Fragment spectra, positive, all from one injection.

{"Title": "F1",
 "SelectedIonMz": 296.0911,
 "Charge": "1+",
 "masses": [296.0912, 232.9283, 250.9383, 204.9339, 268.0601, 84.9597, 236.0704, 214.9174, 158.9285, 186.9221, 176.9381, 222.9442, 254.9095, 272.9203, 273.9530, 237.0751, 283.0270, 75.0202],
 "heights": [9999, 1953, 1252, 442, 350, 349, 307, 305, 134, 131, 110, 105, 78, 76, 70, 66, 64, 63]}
Reads as inorganic or metal-containing ion. Confidence 0.80. RT = 1.7 min

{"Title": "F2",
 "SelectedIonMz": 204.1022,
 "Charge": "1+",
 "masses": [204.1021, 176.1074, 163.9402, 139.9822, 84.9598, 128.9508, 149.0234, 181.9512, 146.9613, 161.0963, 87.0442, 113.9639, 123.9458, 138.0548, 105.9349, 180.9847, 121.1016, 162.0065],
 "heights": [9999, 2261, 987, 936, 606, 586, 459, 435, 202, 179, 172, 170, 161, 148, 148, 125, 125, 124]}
Best ion formula, uncertain: C12H14NO2+. RT = 1.6 min

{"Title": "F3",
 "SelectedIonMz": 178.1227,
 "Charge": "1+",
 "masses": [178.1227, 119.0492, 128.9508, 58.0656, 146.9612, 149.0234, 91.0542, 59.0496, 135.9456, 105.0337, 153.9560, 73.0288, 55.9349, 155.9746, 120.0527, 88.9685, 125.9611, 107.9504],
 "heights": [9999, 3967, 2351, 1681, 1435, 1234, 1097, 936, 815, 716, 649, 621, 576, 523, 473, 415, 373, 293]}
Tentatively trimethyl(phenacyl)azanium, C[N+](C)(C)CC(=O)c1ccccc1 (C11H16NO, [M]+). RT = 1.7 min

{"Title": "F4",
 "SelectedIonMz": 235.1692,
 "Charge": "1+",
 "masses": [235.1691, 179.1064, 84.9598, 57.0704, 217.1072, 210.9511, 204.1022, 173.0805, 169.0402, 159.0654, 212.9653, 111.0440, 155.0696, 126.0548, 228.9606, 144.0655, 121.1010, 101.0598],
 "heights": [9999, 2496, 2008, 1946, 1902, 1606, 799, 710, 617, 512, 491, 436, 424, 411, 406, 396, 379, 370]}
Tentatively 3,5-Ditert-butyl-4-hydroxybenzaldehyde, CC(C)(C)c1cc(C=O)cc(C(C)(C)C)c1O (C15H22O2, [M+H]+). RT = 1.5 min

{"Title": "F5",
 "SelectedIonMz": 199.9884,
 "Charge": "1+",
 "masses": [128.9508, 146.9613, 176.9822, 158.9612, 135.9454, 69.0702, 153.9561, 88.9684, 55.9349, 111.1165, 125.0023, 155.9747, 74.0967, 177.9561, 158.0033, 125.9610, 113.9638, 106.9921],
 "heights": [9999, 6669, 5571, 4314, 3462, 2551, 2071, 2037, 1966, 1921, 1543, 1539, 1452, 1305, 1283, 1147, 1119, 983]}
Reads as inorganic or metal-containing ion. Confidence 0.80. RT = 1.3 min

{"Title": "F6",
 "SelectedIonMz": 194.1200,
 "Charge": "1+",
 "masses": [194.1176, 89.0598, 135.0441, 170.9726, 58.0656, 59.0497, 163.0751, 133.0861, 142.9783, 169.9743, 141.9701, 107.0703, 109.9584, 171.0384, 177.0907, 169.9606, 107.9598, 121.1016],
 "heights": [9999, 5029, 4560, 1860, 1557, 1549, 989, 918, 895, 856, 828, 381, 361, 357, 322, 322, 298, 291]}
C11H16NO2+; most likely C11H15NO2 as [M+H]+. No structure assigned. Confidence 0.85. RT = 1.6 min.
Fragment ions: 58.0656 C3H8N+; 59.0497 C3H7O+; 121.1016 C9H13+ loss of C2H3NO2; 135.0441 C8H7O2+ loss of C3H9N; 163.0751 C10H11O2+ loss of CH5N; 177.0907 C11H13O2+ loss of NH3; 194.1176 C11H16NO2+ (precursor)

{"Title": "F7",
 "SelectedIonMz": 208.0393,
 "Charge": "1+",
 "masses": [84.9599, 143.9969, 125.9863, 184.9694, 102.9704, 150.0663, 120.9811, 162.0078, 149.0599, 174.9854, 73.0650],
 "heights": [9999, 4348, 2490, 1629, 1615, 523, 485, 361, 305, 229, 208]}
Likely calcium adduct ion: CaC7H10N3O2+. Confidence 0.66. RT = 1.6 min

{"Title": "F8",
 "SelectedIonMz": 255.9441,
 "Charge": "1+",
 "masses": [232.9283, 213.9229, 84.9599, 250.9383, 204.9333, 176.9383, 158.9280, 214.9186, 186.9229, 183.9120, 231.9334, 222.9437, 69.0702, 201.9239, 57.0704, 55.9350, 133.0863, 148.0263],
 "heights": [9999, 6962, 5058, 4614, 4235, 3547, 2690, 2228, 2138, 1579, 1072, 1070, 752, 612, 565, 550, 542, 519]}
Reads as inorganic or metal-containing ion. Confidence 0.80. RT = 1.4 min

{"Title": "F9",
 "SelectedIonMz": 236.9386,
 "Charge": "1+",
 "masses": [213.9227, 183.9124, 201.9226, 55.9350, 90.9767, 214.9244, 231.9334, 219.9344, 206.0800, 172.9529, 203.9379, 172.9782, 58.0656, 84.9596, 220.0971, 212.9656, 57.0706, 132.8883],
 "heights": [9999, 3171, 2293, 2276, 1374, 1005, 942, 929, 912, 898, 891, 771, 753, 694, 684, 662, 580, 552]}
Reads as inorganic or metal-containing ion. Confidence 0.80. RT = 1.4 min

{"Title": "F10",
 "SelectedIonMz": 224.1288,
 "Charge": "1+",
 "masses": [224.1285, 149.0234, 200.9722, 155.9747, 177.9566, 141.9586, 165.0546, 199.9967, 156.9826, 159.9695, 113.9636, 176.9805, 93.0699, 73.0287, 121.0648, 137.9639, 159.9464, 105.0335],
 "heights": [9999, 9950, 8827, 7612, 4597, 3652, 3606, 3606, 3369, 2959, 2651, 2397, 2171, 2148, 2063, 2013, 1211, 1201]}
Best ion formula, uncertain: C12H18NO3+. Some main peaks are unassigned, so the spectrum may be mixed. RT = 1.3 min

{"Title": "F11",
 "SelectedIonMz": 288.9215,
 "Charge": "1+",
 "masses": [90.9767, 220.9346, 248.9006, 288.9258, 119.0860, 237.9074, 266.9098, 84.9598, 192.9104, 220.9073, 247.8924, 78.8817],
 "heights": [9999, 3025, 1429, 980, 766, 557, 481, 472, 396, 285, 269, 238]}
Reads as inorganic or metal-containing ion. Confidence 0.80. RT = 1.3 min

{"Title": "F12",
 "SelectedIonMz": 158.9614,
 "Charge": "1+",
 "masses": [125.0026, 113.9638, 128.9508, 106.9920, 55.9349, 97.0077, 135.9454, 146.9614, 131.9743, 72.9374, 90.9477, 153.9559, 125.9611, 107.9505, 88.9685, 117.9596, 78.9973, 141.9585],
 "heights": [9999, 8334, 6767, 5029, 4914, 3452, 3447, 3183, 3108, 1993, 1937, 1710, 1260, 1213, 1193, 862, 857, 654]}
Reads as inorganic or metal-containing ion. Confidence 0.80. RT = 1.6 min

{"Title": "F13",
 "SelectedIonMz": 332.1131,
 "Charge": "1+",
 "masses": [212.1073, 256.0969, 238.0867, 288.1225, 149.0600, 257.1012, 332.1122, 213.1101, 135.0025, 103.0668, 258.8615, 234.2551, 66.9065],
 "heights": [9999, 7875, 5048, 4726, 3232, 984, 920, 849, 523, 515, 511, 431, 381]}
Best ion formula, uncertain: C17H18NO6+. Confidence 0.85. RT = 1.5 min.
Fragment ions: 149.0600 C9H9O2+; 212.1073 C14H14NO+; 238.0867 C15H12NO2+ loss of C2H6O4; 256.0969 C15H14NO3+ loss of C2H4O3; 288.1225 C16H18NO4+ loss of CO2; 332.1122 C17H18NO6+ (precursor)

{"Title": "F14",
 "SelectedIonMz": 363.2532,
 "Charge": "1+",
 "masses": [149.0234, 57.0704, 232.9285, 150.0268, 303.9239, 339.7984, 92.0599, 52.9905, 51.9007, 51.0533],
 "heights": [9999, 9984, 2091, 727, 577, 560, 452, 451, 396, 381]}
C22H35O4+; most likely C22H34O4 as [M+H]+. No structure assigned. Likely class: Benzene and substituted derivatives. A better scan would help confirm this. Confidence 0.90. RT = 1.3 min.
Fragment ions: 57.0704 C4H9+; 149.0234 C8H5O3+
Structure candidates for C22H34O4 [M+H]+, most likely first: Diisoheptyl phthalate, CC(C)CCCCOC(=O)c1ccccc1C(=O)OCCCCC(C)C (0.30); Diheptyl phthalate, CCCCCCCOC(=O)c1ccccc1C(=O)OCCCCCCC (0.18); not listed (0.52)

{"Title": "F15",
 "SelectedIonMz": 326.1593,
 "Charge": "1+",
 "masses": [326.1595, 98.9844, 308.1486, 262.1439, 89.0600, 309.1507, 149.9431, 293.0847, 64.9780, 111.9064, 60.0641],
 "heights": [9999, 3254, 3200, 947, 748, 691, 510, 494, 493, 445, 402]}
Best ion formula, uncertain: C16H24NO6+. RT = 1.3 min

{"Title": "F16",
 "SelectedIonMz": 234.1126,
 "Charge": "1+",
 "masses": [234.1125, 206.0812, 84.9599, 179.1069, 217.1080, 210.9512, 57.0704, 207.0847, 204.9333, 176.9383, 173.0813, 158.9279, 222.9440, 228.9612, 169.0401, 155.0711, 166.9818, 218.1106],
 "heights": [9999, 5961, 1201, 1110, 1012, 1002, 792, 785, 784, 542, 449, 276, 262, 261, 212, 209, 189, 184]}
Best ion formula, uncertain: C13H16NO3+. A better scan would help confirm this. Confidence 0.85. RT = 1.4 min.
Fragment ions: 57.0704 C4H9+; 179.1069 C11H15O2+ loss of C2HNO; 206.0812 C11H12NO3+ loss of C2H4; 234.1125 C13H16NO3+ (precursor)

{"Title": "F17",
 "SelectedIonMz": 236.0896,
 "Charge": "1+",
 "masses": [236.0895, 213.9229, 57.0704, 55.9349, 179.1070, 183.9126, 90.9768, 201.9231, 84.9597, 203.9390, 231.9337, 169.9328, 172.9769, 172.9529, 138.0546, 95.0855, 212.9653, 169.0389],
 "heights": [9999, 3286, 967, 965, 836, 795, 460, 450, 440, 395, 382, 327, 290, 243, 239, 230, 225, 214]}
Composition C10H15NNaO4+; not identified further. This ion alone may not settle the call. RT = 1.7 min

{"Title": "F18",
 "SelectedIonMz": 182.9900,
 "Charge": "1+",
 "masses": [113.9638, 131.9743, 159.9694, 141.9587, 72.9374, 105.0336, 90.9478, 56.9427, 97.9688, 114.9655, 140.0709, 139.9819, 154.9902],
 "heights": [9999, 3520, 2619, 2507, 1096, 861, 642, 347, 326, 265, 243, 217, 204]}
Reads as inorganic or metal-containing ion. Confidence 0.80. RT = 1.4 min

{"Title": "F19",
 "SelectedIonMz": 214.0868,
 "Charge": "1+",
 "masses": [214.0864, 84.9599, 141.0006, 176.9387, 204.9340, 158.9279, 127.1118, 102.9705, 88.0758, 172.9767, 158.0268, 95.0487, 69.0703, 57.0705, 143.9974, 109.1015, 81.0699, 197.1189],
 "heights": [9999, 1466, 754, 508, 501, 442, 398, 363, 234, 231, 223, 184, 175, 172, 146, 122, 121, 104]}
Best ion formula, uncertain: C13H12NO2+. This ion alone may not settle the call. RT = 1.5 min

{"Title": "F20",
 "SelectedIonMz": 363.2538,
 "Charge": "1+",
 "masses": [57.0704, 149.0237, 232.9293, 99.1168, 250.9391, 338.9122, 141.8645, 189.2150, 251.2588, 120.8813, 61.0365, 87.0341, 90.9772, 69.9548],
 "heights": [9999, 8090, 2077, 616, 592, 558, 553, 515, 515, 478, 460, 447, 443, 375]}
C22H35O4+; most likely C22H34O4 as [M+H]+. No structure assigned. Likely class: Benzene and substituted derivatives. A better scan would help confirm this. Confidence 0.92. RT = 1.6 min.
Fragment ions: 57.0704 C4H9+; 99.1168 C7H15+; 149.0237 C8H5O3+
Structure candidates for C22H34O4 [M+H]+, most likely first: Diisoheptyl phthalate, CC(C)CCCCOC(=O)c1ccccc1C(=O)OCCCCC(C)C (0.37); Diheptyl phthalate, CCCCCCCOC(=O)c1ccccc1C(=O)OCCCCCCC (0.21); not listed (0.42)

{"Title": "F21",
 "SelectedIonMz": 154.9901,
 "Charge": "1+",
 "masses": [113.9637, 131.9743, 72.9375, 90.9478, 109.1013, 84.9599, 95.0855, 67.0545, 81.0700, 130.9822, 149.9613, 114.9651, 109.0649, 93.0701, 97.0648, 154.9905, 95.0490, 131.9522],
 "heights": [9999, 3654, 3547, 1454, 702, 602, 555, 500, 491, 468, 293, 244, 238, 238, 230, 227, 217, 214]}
Reads as inorganic or metal-containing ion. Confidence 0.80. RT = 1.6 min

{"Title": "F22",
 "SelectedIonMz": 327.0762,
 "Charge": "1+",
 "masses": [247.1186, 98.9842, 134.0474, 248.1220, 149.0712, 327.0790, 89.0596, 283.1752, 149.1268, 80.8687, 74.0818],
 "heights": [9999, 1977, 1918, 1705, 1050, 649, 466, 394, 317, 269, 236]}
Best ion formula, uncertain: C12H15N4O5S+. Confidence 0.68. RT = 1.6 min.
Fragment ions: 89.0596 C4H9O2+; 134.0474 C7H6N2O+•; 149.0712 C8H9N2O+; 247.1186 C12H15N4O2+ loss of SO3; 327.0790 C12H15N4O5S+ (precursor)

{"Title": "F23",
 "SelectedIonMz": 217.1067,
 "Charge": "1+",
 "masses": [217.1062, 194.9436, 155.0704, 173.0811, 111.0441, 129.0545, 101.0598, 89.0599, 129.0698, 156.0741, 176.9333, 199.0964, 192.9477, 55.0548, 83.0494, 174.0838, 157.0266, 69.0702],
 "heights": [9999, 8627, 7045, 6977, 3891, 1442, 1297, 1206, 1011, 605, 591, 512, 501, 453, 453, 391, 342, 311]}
Composition C10H17O5+; not identified further. A better scan would help confirm this. Confidence 0.95. RT = 1.4 min.
Fragment ions: 55.0548 C4H7+; 83.0494 C5H7O+; 89.0599 C4H9O2+; 101.0598 C5H9O2+; 111.0441 C6H7O2+; 129.0545 C6H9O3+ loss of C4H8O2; 155.0704 C8H11O3+ loss of C2H6O2; 173.0811 C8H13O4+ loss of C2H4O; 199.0964 C10H15O4+ loss of H2O; 217.1062 C10H17O5+ (precursor)

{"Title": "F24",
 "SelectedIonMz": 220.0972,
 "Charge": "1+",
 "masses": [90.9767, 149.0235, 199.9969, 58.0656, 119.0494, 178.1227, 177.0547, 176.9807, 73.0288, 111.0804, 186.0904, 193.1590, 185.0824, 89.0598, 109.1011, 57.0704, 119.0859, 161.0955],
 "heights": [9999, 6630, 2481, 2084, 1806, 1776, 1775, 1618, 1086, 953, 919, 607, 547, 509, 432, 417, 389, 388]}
Best ion formula, uncertain: C12H14NO3+. Some main peaks are unassigned, so the spectrum may be mixed. RT = 1.3 min

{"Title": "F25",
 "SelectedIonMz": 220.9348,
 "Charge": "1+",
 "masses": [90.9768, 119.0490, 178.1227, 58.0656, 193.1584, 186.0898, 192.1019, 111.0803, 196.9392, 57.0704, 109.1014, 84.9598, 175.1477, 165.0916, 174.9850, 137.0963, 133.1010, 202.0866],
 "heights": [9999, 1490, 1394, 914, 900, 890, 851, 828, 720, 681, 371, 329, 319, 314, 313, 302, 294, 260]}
No confident match or formula. RT = 1.2 min

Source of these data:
Instrument: Q Exactive
Material: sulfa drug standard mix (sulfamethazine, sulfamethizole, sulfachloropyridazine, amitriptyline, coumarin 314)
Run type: standard
Dataset: ONR RatStudy
